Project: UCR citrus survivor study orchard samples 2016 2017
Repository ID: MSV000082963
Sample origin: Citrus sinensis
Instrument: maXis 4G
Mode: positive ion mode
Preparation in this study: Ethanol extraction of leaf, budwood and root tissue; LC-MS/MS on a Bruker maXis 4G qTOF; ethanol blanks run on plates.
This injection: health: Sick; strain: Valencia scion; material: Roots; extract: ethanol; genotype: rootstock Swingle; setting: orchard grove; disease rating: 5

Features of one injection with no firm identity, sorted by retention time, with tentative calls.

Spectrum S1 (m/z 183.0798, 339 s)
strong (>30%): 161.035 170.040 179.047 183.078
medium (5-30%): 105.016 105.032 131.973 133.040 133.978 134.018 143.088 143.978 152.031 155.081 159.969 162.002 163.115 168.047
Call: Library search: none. No confident formula. Precursor loses C6H6 to 105.032.

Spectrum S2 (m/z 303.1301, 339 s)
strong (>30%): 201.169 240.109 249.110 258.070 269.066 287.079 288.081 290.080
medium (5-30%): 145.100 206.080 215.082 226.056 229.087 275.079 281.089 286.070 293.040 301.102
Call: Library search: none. No confident formula. Precursor loses C2H7N to 258.070.

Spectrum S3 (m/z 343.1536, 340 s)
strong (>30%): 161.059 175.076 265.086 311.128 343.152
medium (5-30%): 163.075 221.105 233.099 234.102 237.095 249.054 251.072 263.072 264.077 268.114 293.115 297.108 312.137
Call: Tentative composition C20H23O5+.
Annotated peaks: 343.152 C20H23O5+ precursor | 311.128 C19H19O4+ (loss of CH4O) | 293.115 C19H17O3+ (loss of CH6O2) | 265.086 C17H13O3+ (loss of C3H10O2) | 175.076 C11H11O2+ (loss of C9H12O3) | 163.075 C10H11O2+ (loss of C10H12O3) | 161.059 C10H9O2+ (loss of C10H14O3)

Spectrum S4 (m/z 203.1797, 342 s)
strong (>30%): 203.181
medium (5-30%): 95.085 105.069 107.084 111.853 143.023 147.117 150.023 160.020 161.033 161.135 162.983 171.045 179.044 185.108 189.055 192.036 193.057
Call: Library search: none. No confident formula. Precursor loses C4H8 to 147.117. By mass alone: 147.117 C11H15+, 105.069 C8H9+, 95.085 C7H11+.

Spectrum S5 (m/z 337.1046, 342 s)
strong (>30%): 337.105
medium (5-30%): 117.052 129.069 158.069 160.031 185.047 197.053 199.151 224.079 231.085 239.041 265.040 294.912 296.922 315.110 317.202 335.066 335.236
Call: Tentative composition C18H18NaO5+. This ion alone may not settle the call.

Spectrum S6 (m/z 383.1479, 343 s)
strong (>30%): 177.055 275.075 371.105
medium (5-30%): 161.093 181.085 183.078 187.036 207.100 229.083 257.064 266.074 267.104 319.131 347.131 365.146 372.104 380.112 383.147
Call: Ion formula C22H23O6+; adduct and structure open. A better scan would help confirm this. Much of the strong signal is not assigned to this ion.

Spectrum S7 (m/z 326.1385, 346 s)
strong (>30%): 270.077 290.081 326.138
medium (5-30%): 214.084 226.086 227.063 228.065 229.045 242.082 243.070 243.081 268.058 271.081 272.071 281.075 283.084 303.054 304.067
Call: Tentative composition C19H20NO4+. A better scan would help confirm this.
Annotated peaks: 326.138 C19H20NO4+ precursor | 270.077 C15H12NO4+ (loss of C4H8) | 268.058 C15H10NO4+ (loss of C4H10) | 243.081 C18H11O+ (loss of CH9NO3) | 242.082 C14H12NO3+ (loss of C5H8O) | 228.065 C13H10NO3+ (loss of C6H10O) | 226.086 C14H12NO2+ (loss of C5H8O2) | 214.084 C13H12NO2+ (loss of C6H8O2)
Possible structures for C19H19NO4 [M+H]+ (probability): Junosine, CC(C)=CCc1c(O)cc2c(c1O)c(=O)c1cccc(O)c1n2C 0.11 | Glycocitrine-I, CC(C)=CCc1c(O)cc(O)c2c(=O)c3cccc(O)c3n(C)c12 0.04 | Buxifoliadine C, COc1cc2[nH]c3c(O)cccc3c(=O)c2c(O)c1CC=C(C)C 0.04 | other 0.81

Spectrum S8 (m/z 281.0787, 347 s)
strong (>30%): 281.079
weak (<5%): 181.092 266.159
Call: Tentative composition C15H14NaO4+. This ion alone may not settle the call.

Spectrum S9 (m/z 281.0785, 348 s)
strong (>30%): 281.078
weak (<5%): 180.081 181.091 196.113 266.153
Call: Tentative composition C15H14NaO4+. A better scan would help confirm this.

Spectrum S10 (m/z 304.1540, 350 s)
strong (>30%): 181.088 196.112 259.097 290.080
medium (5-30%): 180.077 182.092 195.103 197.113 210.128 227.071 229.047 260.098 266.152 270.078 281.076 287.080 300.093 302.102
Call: Tentative composition C17H22NO4+.
Annotated peaks: 259.097 C15H15O4+ (loss of C2H7N) | 227.071 C14H11O3+ (loss of C3H11NO) | 210.128 C15H16N+ (loss of C2H6O4) | 196.112 C14H14N+ (loss of C3H8O4)

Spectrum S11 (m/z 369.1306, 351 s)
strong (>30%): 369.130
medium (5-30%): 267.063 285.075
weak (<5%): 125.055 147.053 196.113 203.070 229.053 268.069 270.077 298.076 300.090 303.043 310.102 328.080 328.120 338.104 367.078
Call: Likely formula C19H22O6 ([M+Na]+, ion C19H22NaO6+). Class: Coumarins and derivatives.
Annotated peaks: 369.130 C19H22NaO6+ precursor | 203.070 C12H11O3+ (loss of C7H11NaO3)

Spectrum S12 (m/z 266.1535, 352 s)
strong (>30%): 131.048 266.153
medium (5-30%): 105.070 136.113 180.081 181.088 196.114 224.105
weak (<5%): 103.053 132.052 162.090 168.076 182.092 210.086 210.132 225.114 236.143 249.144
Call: [M+H]+ of C18H19NO; best candidate, uncertain: N-methyl-3-phenyl-N-(2-phenylethyl)prop-2-enamide, CN(CCc1ccccc1)C(=O)C=Cc1ccccc1. Class: Cinnamic acids and derivatives.
Annotated peaks: 266.153 C18H20NO+ precursor | 236.143 C17H18N+ (loss of CH2O) | 224.105 C15H14NO+ (loss of C3H6) | 180.081 C13H10N+ (loss of C5H10O) | 162.090 C10H12NO+ (loss of C8H8) | 136.113 C9H14N+ (loss of C9H6O) | 131.048 C9H7O+ (loss of C9H13N) | 105.070 C8H9+ (loss of C10H11NO) | 103.053 C8H7+ (loss of C10H13NO)
Possible structures for C18H19NO [M+H]+ (probability): N-methyl-3-phenyl-N-(2-phenylethyl)prop-2-enamide, CN(CCc1ccccc1)C(=O)C=Cc1ccccc1 0.64 | other 0.36

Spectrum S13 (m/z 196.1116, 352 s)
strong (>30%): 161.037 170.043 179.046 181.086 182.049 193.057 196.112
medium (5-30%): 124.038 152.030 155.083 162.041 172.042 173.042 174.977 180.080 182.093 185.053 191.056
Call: Tentative composition C14H14N+. Much of the strong signal is not assigned to this ion.

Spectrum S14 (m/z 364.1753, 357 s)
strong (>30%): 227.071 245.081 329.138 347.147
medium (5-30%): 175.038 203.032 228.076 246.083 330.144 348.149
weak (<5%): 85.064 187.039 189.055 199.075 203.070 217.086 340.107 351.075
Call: [M+NH4]+ of C19H22O6; a weak lead is CC(C)CC(=O)OC1C(O)c2c(ccc3ccc(=O)oc23)OC1(C)C or something close to it. Class: Coumarins and derivatives.
Annotated peaks: 347.147 C19H23O6+ (loss of NH3) | 329.138 C19H21O5+ (loss of H2O + NH3) | 245.081 C14H13O4+ (loss of C5H13NO2) | 217.086 C13H13O3+ (loss of C6H13NO3) | 203.070 C12H11O3+ (loss of C7H15NO3) | 203.032 C11H7O4+ (loss of C8H19NO2) | 199.075 C13H11O2+ (loss of C6H15NO4) | 175.038 C10H7O3+ (loss of C9H19NO3)
Possible structures for C19H22O6 [M+NH4]+ (probability): CC(C)CC(=O)OC1C(O)c2c(ccc3ccc(=O)oc23)OC1(C)C 0.34 | CC(C)CC(=O)OC1c2c(ccc3ccc(=O)oc23)OC(C)(C)C1O 0.08 | CCC(C)C(=O)OC1C(O)c2c(ccc3ccc(=O)oc23)OC1(C)C 0.06 | CCC(C)C(=O)OC1c2c(ccc3ccc(=O)oc23)OC(C)(C)C1O 0.03 | other 0.49

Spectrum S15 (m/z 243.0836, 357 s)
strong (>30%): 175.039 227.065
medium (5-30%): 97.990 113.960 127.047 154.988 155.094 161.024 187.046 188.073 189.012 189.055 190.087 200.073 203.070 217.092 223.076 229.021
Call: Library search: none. No confident formula. Precursor loses HF to 223.076.

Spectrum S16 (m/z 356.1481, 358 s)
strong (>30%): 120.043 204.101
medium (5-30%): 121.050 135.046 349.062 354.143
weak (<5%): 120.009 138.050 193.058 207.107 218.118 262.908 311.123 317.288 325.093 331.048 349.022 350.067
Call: Likely formula C20H21NO5 ([M+H]+, ion C20H22NO5+). A better scan would help confirm this.
Annotated peaks: 204.101 C12H14NO2+ (loss of C8H8O3) | 121.050 C4H9O4+ | 120.043 C7H6NO+
Possible structures for C20H21NO5 [M+H]+ (probability): Buntanine, COc1c(O)ccc2c(=O)c3c(O)c(CC=C(C)C)c(O)cc3n(C)c12 0.14 | COc1c(O)ccc2c(=O)c3c(O)cc(O)c(CC=C(C)C)c3n(C)c12 0.04 | other 0.82

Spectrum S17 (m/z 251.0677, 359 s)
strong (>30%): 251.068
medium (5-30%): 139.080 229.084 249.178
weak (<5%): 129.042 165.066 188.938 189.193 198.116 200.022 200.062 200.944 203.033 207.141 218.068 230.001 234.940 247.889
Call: Ion formula C14H12NaO3+; adduct and structure open. This ion alone may not settle the call.

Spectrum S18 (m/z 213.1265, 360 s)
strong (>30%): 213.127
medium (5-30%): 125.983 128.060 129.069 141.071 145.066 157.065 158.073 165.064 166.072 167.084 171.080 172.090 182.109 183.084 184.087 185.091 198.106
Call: Ion formula C15H17O+; adduct and structure open. A better scan would help confirm this.

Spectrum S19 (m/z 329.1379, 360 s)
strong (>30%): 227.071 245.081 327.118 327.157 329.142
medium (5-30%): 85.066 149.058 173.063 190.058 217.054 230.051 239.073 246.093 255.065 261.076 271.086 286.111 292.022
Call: Tentative composition C19H21O5+.

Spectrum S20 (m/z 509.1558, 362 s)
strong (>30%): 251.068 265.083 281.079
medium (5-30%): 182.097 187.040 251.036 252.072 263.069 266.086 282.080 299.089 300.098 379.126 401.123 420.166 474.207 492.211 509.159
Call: Reads as metal adduct ion.

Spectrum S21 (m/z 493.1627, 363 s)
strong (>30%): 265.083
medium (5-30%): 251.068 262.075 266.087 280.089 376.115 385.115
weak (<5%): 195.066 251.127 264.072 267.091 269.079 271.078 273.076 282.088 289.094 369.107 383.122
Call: Likely formula C29H26O6 ([M+Na]+, ion C29H26NaO6+). A better scan would help confirm this.
Annotated peaks: 273.076 C15H13O5+ | 251.127 C14H19O4+ | 195.066 C10H11O4+

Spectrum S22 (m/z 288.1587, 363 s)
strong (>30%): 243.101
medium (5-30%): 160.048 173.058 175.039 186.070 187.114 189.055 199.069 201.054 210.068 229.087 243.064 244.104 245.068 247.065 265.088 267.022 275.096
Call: Tentative composition C17H22NO3+.
Annotated peaks: 243.101 C15H15O3+ (loss of C2H7N) | 229.087 C14H13O3+ (loss of C3H9N) | 201.054 C12H9O3+ (loss of C5H13N) | 189.055 C11H9O3+ (loss of C6H13N) | 175.039 C10H7O3+ (loss of C7H15N) | 173.058 C11H9O2+ (loss of C6H13NO)

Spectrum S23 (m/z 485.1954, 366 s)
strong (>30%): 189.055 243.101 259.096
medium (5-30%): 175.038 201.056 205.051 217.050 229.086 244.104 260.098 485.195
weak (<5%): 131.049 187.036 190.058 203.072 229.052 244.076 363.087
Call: Tentative composition C30H29O6+. Class: Coumarins and derivatives. A better scan would help confirm this.
Annotated peaks: 485.195 C30H29O6+ precursor | 259.096 C15H15O4+ | 243.101 C15H15O3+ | 229.086 C14H13O3+ | 217.050 C12H9O4+ | 205.051 C11H9O4+ | 201.056 C12H9O3+ | 189.055 C11H9O3+ | 175.038 C10H7O3+ | 131.049 C9H7O+

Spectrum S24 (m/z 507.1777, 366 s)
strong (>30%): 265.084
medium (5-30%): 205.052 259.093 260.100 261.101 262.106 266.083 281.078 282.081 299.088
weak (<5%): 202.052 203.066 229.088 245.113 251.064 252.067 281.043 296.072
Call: Tentative composition C30H28NaO6+.
Annotated peaks: 299.088 C15H16NaO5+ | 259.093 C13H16NaO4+

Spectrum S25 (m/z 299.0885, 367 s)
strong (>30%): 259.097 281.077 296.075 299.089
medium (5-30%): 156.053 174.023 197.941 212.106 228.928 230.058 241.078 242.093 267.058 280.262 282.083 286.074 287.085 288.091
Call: Tentative composition C15H16NaO5+.
Annotated peaks: 299.089 C15H16NaO5+ precursor | 281.077 C15H14NaO4+ (loss of H2O) | 259.097 C15H15O4+ (loss of HNaO)
Possible structures for C15H16O5 [M+Na]+ (probability): Lactucin, C=C1C(=O)OC2C3C(CO)=CC(=O)C3=C(C)CC(O)C12 0.34 | other 0.66
